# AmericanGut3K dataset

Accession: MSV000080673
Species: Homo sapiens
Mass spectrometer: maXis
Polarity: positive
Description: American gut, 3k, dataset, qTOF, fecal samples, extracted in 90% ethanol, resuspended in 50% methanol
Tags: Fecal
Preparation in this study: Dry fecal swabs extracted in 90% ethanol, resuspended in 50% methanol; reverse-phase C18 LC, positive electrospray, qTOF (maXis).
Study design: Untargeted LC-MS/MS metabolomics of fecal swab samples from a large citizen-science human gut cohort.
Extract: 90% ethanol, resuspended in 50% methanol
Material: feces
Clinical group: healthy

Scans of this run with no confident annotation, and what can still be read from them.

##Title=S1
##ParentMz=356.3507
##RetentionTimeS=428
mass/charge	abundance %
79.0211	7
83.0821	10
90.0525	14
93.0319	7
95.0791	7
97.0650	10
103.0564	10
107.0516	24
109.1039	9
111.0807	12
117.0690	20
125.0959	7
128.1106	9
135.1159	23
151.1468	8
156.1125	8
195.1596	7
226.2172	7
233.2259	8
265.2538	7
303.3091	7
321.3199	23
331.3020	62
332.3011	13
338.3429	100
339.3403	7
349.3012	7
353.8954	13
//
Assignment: Ion formula probably C22H46NO2+.

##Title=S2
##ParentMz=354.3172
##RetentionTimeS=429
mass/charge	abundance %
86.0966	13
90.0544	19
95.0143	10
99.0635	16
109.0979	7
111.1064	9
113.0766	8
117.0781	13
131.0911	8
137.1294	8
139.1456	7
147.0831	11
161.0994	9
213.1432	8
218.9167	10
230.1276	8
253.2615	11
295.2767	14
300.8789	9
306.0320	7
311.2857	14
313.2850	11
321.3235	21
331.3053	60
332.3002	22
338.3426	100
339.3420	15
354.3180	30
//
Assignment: Low-mass fragments fit 90.0544 C3H8NO2+, 86.0966 C5H12N+. No confident formula. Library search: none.

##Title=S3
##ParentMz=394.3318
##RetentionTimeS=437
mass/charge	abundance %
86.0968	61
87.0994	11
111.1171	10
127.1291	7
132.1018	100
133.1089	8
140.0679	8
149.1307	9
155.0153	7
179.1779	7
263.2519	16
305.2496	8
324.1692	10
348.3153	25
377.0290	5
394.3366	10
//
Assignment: Probably FA 18:2 amide of leucine, C24H43NO3, as [M+H]+. (p = 0.74).
Fragment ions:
179.1779 C13H23+
132.1018 C6H14NO2+
111.1171 C8H15+
86.0968 C5H12N+

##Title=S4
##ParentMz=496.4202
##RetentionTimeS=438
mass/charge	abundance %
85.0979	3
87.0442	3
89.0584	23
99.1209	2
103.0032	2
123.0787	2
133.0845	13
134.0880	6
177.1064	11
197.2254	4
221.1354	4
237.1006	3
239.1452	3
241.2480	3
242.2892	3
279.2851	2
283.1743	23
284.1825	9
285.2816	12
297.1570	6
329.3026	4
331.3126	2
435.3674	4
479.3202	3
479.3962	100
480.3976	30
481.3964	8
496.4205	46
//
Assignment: Likely formula C26H54O7 ([M+NH4]+, ion C26H58NO7+). This scan alone may not settle the call. (p = 0.70).
Fragment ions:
496.4205 precursor
479.3962 C26H55O7+
283.1743 C12H27O7+
Chance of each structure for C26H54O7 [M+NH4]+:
3,6,9,12,15,18-Hexaoxadotriacontan-1-ol, CCCCCCCCCCCCCCOCCOCCOCCOCCOCCOCCO, p=0.24
not listed, p=0.76

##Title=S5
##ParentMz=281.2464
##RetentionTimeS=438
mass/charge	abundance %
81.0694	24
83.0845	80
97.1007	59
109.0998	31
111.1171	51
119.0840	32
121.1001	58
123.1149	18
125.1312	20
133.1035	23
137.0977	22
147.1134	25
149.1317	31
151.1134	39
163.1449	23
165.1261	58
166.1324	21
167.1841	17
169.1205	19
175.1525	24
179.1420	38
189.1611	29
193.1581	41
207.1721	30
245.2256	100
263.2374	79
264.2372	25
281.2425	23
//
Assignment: Likely formula C18H32O2 ([M+H]+, ion C18H33O2+). Class: Fatty Acyls. (p = 0.81).
Fragment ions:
263.2374 C18H31O+
245.2256 C18H29+
193.1581 C13H21O+
179.1420 C12H19O+
165.1261 C11H17O+
149.1317 C11H17+
125.1312 C9H17+
121.1001 C9H13+
111.1171 C8H15+
97.1007 C7H13+
83.0845 C6H11+
81.0694 C6H9+

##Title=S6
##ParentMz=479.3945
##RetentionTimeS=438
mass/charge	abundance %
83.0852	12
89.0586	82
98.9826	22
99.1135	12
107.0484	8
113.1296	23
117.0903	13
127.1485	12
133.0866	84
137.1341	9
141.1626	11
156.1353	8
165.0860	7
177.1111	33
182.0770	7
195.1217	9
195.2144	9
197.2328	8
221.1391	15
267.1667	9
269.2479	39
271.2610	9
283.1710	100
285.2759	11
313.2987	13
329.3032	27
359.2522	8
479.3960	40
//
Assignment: Likely formula C26H54O7 ([M+H]+, ion C26H55O7+). Class: Organooxygen compounds. (p = 0.91).
Fragment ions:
479.3960 precursor
329.3032 C20H41O3+
271.2610 C17H35O2+
195.1217 C8H19O5+
141.1626 C10H21+
127.1485 C9H19+
117.0903 C6H13O2+
107.0484 C7H7O+
83.0852 C6H11+
Chance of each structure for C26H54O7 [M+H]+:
3,6,9,12,15,18-Hexaoxadotriacontan-1-ol, CCCCCCCCCCCCCCOCCOCCOCCOCCOCCOCCO, p=0.47
not listed, p=0.53

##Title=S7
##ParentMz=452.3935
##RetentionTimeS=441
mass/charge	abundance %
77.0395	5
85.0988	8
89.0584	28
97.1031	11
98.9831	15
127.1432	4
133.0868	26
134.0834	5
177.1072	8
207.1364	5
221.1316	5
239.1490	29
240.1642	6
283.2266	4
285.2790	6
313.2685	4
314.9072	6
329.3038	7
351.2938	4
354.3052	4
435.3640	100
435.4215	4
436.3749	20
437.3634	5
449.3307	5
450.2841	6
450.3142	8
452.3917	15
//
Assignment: Ion formula probably C24H54NO6+. Another ion of the same compound would help confirm this.

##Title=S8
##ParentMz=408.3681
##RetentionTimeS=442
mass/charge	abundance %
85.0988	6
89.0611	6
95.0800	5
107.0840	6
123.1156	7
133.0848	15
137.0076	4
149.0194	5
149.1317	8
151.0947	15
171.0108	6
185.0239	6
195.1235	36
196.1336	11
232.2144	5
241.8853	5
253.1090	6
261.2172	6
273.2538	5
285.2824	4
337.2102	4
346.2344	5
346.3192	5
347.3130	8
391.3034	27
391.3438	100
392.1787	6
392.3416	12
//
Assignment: Ion formula probably C22H50NO5+. This scan alone may not settle the call.

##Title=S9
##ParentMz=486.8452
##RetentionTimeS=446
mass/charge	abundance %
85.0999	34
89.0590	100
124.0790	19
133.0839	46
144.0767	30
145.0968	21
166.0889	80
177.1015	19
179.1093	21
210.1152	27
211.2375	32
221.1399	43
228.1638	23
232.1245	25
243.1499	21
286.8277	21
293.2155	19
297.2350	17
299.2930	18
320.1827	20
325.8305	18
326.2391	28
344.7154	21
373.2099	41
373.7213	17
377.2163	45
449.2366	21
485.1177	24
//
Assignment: Low-mass fragments fit 145.0968 C6H13N2O2+, 89.0590 C4H9O2+. No confident formula. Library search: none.

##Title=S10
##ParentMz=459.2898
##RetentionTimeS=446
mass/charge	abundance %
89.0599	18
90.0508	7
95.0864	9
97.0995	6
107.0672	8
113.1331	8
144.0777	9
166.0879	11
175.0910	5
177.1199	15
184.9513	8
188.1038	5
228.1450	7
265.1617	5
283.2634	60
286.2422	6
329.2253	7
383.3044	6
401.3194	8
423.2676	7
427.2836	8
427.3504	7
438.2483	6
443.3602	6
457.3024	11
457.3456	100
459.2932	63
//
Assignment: Low-mass fragments fit 113.1331 C8H17+, 89.0599 C4H9O2+. No confident formula. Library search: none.

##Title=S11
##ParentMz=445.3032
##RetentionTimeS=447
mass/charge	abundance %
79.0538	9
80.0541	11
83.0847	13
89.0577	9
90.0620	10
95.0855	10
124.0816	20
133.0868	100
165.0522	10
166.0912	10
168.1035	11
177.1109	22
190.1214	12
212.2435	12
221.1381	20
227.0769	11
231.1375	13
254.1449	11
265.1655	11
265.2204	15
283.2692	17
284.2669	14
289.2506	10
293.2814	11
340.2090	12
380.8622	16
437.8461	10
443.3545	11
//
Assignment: Low-mass fragments fit 95.0855 C7H11+, 83.0847 C6H11+, 79.0538 C6H7+. No confident formula. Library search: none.

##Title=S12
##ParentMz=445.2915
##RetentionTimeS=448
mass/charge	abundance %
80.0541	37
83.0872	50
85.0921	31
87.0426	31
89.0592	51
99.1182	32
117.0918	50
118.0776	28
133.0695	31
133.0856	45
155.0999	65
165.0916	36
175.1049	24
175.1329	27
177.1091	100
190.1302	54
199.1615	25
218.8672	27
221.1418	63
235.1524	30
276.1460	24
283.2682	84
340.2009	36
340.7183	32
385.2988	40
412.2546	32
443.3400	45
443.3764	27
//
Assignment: Low-mass fragments fit 165.0916 C10H13O2+, 89.0592 C4H9O2+. No confident formula. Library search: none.

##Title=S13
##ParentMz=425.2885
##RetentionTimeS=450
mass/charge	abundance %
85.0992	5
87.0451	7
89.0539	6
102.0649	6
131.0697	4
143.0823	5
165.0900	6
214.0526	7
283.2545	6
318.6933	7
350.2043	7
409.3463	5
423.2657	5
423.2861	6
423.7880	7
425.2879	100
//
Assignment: Ion formula probably C22H42NaO6+. This scan alone may not settle the call.

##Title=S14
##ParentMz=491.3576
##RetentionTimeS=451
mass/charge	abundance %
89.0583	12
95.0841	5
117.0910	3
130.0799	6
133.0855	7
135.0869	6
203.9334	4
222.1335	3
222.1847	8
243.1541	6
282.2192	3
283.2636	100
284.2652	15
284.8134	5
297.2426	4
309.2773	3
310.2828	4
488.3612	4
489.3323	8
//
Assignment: [M+H]+ of C26H50O8; a weak lead is CCCCCCCCCCCCCCCC(=O)OCCOCCOCCOCCOCC(=O)O or something close to it. This scan alone may not settle the call. (p = 0.67).
Fragment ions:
297.2426 C18H33O3+
283.2636 C18H35O2+
133.0855 C6H13O3+
Chance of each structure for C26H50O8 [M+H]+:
CCCCCCCCCCCCCCCC(=O)OCCOCCOCCOCCOCC(=O)O, p=0.67
not listed, p=0.33

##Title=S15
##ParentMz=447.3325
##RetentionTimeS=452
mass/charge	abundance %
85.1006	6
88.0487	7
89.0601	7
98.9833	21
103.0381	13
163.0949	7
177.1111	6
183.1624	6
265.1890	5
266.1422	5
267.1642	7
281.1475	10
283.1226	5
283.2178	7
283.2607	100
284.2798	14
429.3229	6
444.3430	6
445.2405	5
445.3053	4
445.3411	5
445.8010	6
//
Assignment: Ion formula probably C24H47O7+. This scan alone may not settle the call. (p = 0.80).
Fragment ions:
429.3229 C24H45O6+
283.2607 C18H35O2+
103.0381 C4H7O3+
85.1006 C6H13+
Chance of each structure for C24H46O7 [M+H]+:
2-[2-[2-(2-hexadecanoyloxyethoxy)ethoxy]ethoxy]acetic acid, CCCCCCCCCCCCCCCC(=O)OCCOCCOCCOCC(=O)O, p=0.15
CCCCCCC(O)CCCCCCCCCCC(=O)OC(CO)C1OCC(O)C1O, p=0.03
CCCCCCCCCCCCCCCC(=O)OCCOCC(O)C1OCC(O)C1O, p=0.03
not listed, p=0.79

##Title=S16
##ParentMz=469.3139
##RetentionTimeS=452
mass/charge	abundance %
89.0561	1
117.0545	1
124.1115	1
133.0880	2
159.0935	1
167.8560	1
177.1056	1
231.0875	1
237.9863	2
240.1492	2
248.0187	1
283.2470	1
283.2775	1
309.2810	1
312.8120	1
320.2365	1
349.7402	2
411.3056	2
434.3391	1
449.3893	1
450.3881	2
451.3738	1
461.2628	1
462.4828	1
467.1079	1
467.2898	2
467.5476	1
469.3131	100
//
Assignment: Ion formula probably C26H45O7+. This scan alone may not settle the call.

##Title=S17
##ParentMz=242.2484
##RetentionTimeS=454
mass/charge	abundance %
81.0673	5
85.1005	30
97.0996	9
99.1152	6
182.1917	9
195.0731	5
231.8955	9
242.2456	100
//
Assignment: The ion is C15H32NO+. This scan alone may not settle the call.

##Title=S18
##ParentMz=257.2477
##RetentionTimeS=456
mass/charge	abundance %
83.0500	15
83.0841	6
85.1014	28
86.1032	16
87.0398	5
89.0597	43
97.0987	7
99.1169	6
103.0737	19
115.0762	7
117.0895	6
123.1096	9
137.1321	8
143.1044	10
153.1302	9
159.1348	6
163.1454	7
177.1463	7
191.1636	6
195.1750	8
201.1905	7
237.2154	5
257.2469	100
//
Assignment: Likely formula C16H32O2 ([M+H]+, ion C16H33O2+).

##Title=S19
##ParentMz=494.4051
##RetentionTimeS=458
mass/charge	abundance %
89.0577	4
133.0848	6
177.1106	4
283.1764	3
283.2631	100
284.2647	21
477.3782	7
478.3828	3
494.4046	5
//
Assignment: The ion is C26H56NO7+. Some main peaks are unassigned, so the spectrum may be mixed.
